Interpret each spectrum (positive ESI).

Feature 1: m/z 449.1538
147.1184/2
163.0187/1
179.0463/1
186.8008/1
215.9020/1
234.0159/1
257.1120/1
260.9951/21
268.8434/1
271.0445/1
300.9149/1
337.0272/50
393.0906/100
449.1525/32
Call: Best ion formula, uncertain: C19H31O8P2+. This scan alone may not settle the call. It comes off at 9.6 min.
Peak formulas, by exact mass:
  260.9951 C5H11O8P2+
  337.0272 C11H15O8P2+
  393.0906 C15H23O8P2+ loss of C4H8
  449.1525 C19H31O8P2+ (precursor)
Chance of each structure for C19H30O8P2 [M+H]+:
  32% CC(C)(C)c1ccc(OP2(=O)OCC3(COP(=O)(O)OC3)CO2)c(C(C)(C)C)c1
  68% other

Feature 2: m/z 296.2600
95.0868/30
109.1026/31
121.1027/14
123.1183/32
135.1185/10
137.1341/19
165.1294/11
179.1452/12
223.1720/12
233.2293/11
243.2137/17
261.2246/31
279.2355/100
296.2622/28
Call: Best ion formula, uncertain: C18H34NO2+. It comes off at 9.6 min.
Peak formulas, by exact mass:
  95.0868 C7H11+
  109.1026 C8H13+
  121.1027 C9H13+
  123.1183 C9H15+
  135.1185 C10H15+
  137.1341 C10H17+
  165.1294 C11H17O+
  179.1452 C12H19O+
  223.1720 C14H23O2+ loss of C4H11N
  233.2293 C17H29+ loss of CH5NO2
  243.2137 C18H27+ loss of 2 H2O + NH3
  261.2246 C18H29O+ loss of H2O + NH3
  279.2355 C18H31O2+ loss of NH3
  296.2622 C18H34NO2+ (precursor)

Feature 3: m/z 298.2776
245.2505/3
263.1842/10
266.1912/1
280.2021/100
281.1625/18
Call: The ion is C18H36NO2+. This scan alone may not settle the call. Some main peaks are unassigned, so the spectrum may be mixed. It comes off at 9.7 min.

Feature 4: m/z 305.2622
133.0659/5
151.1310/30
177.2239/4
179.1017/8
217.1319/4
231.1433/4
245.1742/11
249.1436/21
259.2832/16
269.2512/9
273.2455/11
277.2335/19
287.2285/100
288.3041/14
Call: Best ion formula, uncertain: C19H33N2O+. This scan alone may not settle the call. It comes off at 9.7 min.
Peak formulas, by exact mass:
  133.0659 C9H9O+
  277.2335 C17H29N2O+ loss of C2H4

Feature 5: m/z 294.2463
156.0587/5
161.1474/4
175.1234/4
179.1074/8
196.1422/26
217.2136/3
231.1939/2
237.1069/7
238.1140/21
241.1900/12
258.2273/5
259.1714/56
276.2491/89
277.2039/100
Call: Best ion formula, uncertain: C18H32NO2+. This scan alone may not settle the call. Some main peaks are unassigned, so the spectrum may be mixed. It comes off at 10.2 min.

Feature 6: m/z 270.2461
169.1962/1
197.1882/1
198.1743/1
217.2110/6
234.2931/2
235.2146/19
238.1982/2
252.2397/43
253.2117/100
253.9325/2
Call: Best ion formula, uncertain: C16H32NO2+. This scan alone may not settle the call. Some main peaks are unassigned, so the spectrum may be mixed. It comes off at 10.4 min.

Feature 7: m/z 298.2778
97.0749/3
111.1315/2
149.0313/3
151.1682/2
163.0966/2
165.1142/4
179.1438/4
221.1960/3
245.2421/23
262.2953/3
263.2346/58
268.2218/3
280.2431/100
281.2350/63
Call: Best ion formula, uncertain: C18H36NO2+. This scan alone may not settle the call. It comes off at 10.8 min.

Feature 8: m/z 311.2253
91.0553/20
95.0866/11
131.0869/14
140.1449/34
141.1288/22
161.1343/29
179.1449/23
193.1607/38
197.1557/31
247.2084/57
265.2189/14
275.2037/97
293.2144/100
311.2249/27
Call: Likely formula C18H30O4 ([M+H]+, ion C18H31O4+). This scan alone may not settle the call. It comes off at 10.9 min.
Peak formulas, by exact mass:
  91.0553 C7H7+
  95.0866 C7H11+
  131.0869 C10H11+
  141.1288 C9H17O+
  161.1343 C12H17+
  179.1449 C12H19O+
  193.1607 C13H21O+
  197.1557 C12H21O2+
  247.2084 C17H27O+ loss of CH2O2 + H2O
  265.2189 C17H29O2+ loss of CH2O2
  275.2037 C18H27O2+ loss of 2 H2O
  293.2144 C18H29O3+ loss of H2O
  311.2249 C18H31O4+ (precursor)

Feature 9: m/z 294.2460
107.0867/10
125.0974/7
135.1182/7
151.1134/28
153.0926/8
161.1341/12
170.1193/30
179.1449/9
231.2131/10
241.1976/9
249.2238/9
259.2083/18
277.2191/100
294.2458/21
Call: Best ion formula, uncertain: C18H32NO2+. It comes off at 11.2 min.
Peak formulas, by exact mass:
  107.0867 C8H11+
  125.0974 C8H13O+
  135.1182 C10H15+
  151.1134 C10H15O+
  153.0926 C9H13O2+
  161.1341 C12H17+
  170.1193 C9H16NO2+
  179.1449 C12H19O+
  231.2131 C17H27+ loss of CH5NO2
  241.1976 C18H25+ loss of 2 H2O + NH3
  249.2238 C17H29O+ loss of CH3NO
  259.2083 C18H27O+ loss of H2O + NH3
  277.2191 C18H29O2+ loss of NH3
  294.2458 C18H32NO2+ (precursor)

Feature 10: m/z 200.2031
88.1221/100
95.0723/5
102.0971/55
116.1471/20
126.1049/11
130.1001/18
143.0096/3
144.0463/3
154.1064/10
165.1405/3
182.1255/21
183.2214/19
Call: Best ion formula, uncertain: C12H26NO+. This scan alone may not settle the call. Some main peaks are unassigned, so the spectrum may be mixed. It comes off at 11.2 min.

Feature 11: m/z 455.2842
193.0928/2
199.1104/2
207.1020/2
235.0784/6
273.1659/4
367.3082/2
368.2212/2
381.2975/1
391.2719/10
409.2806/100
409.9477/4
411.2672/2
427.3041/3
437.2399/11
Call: Best ion formula, uncertain: C28H39O5+. This scan alone may not settle the call. It comes off at 11.2 min.
Peak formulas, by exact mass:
  235.0784 C16H11O2+
  391.2719 C27H35O2+ loss of CH2O2 + H2O
  409.2806 C27H37O3+ loss of CH2O2

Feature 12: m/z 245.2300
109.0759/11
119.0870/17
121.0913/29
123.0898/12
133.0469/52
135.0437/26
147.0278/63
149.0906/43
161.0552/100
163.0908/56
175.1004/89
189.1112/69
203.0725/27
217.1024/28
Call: Best ion formula, uncertain: C18H29+. This scan alone may not settle the call. Some main peaks are unassigned, so the spectrum may be mixed. It comes off at 11.3 min.

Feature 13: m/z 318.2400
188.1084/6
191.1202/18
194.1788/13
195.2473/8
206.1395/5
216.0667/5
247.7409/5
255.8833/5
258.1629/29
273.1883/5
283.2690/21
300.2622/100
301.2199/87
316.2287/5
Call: Best ion formula, uncertain: C18H33NNaO2+. Another ion of the same compound would help confirm this. It comes off at 11.4 min.

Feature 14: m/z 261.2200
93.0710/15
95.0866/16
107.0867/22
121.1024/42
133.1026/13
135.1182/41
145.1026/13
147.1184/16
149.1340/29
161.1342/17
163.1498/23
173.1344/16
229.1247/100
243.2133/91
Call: Likely formula C18H28O ([M+H]+, ion C18H29O+). It comes off at 11.8 min.
Peak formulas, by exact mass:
  93.0710 C7H9+
  95.0866 C7H11+
  107.0867 C8H11+
  121.1024 C9H13+
  133.1026 C10H13+
  135.1182 C10H15+
  145.1026 C11H13+
  147.1184 C11H15+
  149.1340 C11H17+
  161.1342 C12H17+
  163.1498 C12H19+ loss of C6H10O
  173.1344 C13H17+ loss of C5H12O
  243.2133 C18H27+ loss of H2O

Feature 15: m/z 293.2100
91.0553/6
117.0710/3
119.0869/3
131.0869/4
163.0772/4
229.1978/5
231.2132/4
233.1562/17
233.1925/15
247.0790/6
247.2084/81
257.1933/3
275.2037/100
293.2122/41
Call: Likely formula C18H28O3 ([M+H]+, ion C18H29O3+). It comes off at 12.0 min.
Peak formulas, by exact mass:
  91.0553 C7H7+
  163.0772 C10H11O2+
  229.1978 C17H25+ loss of CH2O2 + H2O
  233.1562 C15H21O2+ loss of C3H8O
  233.1925 C16H25O+ loss of C2H4O2
  247.2084 C17H27O+ loss of CH2O2
  275.2037 C18H27O2+ loss of H2O
  293.2122 C18H29O3+ (precursor)

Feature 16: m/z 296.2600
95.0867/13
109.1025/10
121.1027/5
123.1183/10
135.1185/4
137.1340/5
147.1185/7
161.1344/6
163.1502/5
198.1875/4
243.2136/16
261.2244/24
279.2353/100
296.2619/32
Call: Best ion formula, uncertain: C18H34NO2+. It comes off at 12.0 min.
Peak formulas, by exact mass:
  95.0867 C7H11+
  109.1025 C8H13+
  121.1027 C9H13+
  123.1183 C9H15+
  135.1185 C10H15+
  137.1340 C10H17+
  147.1185 C11H15+
  161.1344 C12H17+
  163.1502 C12H19+
  243.2136 C18H27+ loss of 2 H2O + NH3
  261.2244 C18H29O+ loss of H2O + NH3
  279.2353 C18H31O2+ loss of NH3
  296.2619 C18H34NO2+ (precursor)

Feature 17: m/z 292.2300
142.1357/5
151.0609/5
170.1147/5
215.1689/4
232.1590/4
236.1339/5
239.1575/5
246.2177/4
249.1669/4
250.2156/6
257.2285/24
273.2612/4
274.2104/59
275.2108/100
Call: Best ion formula, uncertain: C18H30NO2+. This scan alone may not settle the call. Some main peaks are unassigned, so the spectrum may be mixed. It comes off at 12.1 min.

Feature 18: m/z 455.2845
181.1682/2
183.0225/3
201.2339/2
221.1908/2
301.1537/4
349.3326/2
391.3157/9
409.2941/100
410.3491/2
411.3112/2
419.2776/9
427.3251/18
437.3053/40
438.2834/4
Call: Best ion formula, uncertain: C28H39O5+. This scan alone may not settle the call. Some main peaks are unassigned, so the spectrum may be mixed. It comes off at 12.3 min.

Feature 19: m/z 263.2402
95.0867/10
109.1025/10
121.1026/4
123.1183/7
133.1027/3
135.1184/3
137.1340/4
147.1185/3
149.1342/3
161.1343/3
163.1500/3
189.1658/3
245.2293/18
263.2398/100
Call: Likely formula C18H32O2 ([M+H-H2O]+, ion C18H31O+). It comes off at 12.3 min.
Peak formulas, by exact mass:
  95.0867 C7H11+
  109.1025 C8H13+
  121.1026 C9H13+
  123.1183 C9H15+
  133.1027 C10H13+
  135.1184 C10H15+
  137.1340 C10H17+
  147.1185 C11H15+
  149.1342 C11H17+
  161.1343 C12H17+
  163.1500 C12H19+
  189.1658 C14H21+ loss of C4H10O
  245.2293 C18H29+ loss of H2O
  263.2398 C18H31O+ (precursor)

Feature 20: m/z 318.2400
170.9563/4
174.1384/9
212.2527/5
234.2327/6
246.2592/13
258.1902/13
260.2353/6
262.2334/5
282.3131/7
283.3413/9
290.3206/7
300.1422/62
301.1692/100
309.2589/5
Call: The ion is C18H33NNaO2+. Another ion of the same compound would help confirm this. It comes off at 12.5 min.

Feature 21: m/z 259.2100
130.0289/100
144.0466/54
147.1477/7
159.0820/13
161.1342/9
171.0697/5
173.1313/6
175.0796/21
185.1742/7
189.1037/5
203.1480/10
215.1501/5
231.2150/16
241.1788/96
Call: Best ion formula, uncertain: C18H27O+. This scan alone may not settle the call. Some main peaks are unassigned, so the spectrum may be mixed. It comes off at 12.6 min.

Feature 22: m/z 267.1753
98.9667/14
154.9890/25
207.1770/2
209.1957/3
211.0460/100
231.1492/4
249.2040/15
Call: Best ion formula, uncertain: C12H28O4P+. This scan alone may not settle the call. Some main peaks are unassigned, so the spectrum may be mixed. It comes off at 12.7 min.

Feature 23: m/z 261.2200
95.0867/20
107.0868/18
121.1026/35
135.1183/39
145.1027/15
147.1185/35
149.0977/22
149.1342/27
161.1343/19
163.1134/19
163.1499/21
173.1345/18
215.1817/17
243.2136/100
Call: Best ion formula, uncertain: C18H29O+. It comes off at 12.9 min.
Peak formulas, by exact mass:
  95.0867 C7H11+
  107.0868 C8H11+
  121.1026 C9H13+
  135.1183 C10H15+
  145.1027 C11H13+
  147.1185 C11H15+
  149.0977 C10H13O+
  149.1342 C11H17+
  161.1343 C12H17+
  163.1134 C11H15O+ loss of C7H14
  163.1499 C12H19+ loss of C6H10O
  173.1345 C13H17+ loss of C5H12O
  215.1817 C16H23+ loss of C2H6O
  243.2136 C18H27+ loss of H2O

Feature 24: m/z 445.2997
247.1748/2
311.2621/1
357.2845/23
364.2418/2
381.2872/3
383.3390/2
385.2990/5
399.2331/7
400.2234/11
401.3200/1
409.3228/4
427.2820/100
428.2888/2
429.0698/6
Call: Best ion formula, uncertain: C27H41O5+. This scan alone may not settle the call. It comes off at 13.3 min.

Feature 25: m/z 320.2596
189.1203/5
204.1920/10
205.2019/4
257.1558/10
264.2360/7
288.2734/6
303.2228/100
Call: Best ion formula, uncertain: C20H34NO2+. This scan alone may not settle the call. It comes off at 13.4 min.

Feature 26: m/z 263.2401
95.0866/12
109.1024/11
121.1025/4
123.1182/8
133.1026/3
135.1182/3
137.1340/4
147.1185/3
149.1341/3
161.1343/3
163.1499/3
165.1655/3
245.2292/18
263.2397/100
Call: Likely formula C18H32O2 ([M+H-H2O]+, ion C18H31O+). Class: Fatty Acyls. It comes off at 13.4 min.
Peak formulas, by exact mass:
  95.0866 C7H11+
  109.1024 C8H13+
  121.1025 C9H13+
  123.1182 C9H15+
  133.1026 C10H13+
  135.1182 C10H15+
  137.1340 C10H17+
  147.1185 C11H15+
  149.1341 C11H17+
  161.1343 C12H17+
  163.1499 C12H19+
  165.1655 C12H21+ loss of C6H10O
  245.2292 C18H29+ loss of H2O
  263.2397 C18H31O+ (precursor)

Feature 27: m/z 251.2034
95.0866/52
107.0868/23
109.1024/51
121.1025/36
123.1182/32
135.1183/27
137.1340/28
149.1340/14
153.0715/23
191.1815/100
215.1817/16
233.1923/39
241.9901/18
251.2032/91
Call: [M+H]+ of C16H26O2; best candidate, uncertain: Sclareolide, CC1(C)CCCC2(C)C1CCC1(C)OC(=O)CC12. It comes off at 13.7 min.
Peak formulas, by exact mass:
  95.0866 C7H11+
  107.0868 C8H11+
  109.1024 C8H13+
  121.1025 C9H13+
  123.1182 C9H15+
  135.1183 C10H15+
  137.1340 C10H17+
  149.1340 C11H17+
  191.1815 C14H23+ loss of C2H4O2
  215.1817 C16H23+ loss of 2 H2O
  233.1923 C16H25O+ loss of H2O
  251.2032 C16H27O2+ (precursor)
Chance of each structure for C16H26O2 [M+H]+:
  58% Sclareolide, CC1(C)CCCC2(C)C1CCC1(C)OC(=O)CC12
  42% other

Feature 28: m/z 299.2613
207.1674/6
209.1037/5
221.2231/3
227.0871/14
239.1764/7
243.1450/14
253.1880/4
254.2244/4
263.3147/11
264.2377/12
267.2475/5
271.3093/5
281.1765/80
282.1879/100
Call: Best ion formula, uncertain: C18H35O3+. This scan alone may not settle the call. Some main peaks are unassigned, so the spectrum may be mixed. It comes off at 14.2 min.

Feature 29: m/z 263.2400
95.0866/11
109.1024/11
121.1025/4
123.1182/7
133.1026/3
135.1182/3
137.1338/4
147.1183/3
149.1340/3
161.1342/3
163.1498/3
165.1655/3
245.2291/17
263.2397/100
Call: Likely formula C18H32O2 ([M+H-H2O]+, ion C18H31O+). Class: Fatty Acyls. It comes off at 14.4 min.
Peak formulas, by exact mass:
  95.0866 C7H11+
  109.1024 C8H13+
  121.1025 C9H13+
  123.1182 C9H15+
  133.1026 C10H13+
  135.1182 C10H15+
  137.1338 C10H17+
  147.1183 C11H15+
  149.1340 C11H17+
  161.1342 C12H17+
  163.1498 C12H19+
  165.1655 C12H21+ loss of C6H10O
  245.2291 C18H29+ loss of H2O
  263.2397 C18H31O+ (precursor)

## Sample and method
Organism or sample type: Mus musculus
MS platform: LTQ Orbitrap Velos
Preparation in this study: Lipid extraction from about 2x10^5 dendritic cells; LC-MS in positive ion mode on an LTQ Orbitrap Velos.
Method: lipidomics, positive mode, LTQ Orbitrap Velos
Material: dendritic cells
Treatment: untreated
Time: 0 h
Data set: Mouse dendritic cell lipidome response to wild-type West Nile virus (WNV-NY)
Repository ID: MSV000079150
